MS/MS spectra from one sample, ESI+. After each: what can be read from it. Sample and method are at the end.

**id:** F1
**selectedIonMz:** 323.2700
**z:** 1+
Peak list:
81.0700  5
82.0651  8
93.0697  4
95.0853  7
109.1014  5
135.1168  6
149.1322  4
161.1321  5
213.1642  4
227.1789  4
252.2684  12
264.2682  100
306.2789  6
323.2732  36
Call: Fragments with one fitting formula: 135.1168 C10H15+, 95.0853 C7H11+, 82.0651 C5H8N+. Formula candidates: C19H35N2O2+ 0.23. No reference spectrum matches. Retention 407 s.

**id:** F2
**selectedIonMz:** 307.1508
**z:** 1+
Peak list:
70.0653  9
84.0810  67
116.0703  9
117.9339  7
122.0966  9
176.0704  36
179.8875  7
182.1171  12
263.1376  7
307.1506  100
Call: Fragments with one fitting formula: 116.0703 C5H10NO2+, 84.0810 C5H10N+, 70.0653 C4H8N+. Often a marker: 84.0810 (lysine or pipecolate immonium); isomers are possible. No confident formula. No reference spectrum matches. Retention 127 s.

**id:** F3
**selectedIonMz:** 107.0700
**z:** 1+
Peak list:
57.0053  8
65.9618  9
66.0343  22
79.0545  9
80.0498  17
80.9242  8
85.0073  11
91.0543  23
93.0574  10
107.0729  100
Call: Ion formula probably C4H11O3+. This spectrum alone may not be enough to confirm it. Retention 504 s.

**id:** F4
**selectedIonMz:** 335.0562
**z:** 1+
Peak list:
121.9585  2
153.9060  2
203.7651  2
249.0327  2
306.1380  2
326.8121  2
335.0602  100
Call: Likely inorganic or metal-containing ion. Confidence 0.65. Retention 217 s.

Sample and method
Organism: Rattus norvegicus
Acquired on: Q Exactive
Sample: method: C18 reverse phase, positive mode, Q Exactive; setting: site MI; material: cecum; extract: 50% MeOH
Project: CMI - SEED - Cecum Metabolomics
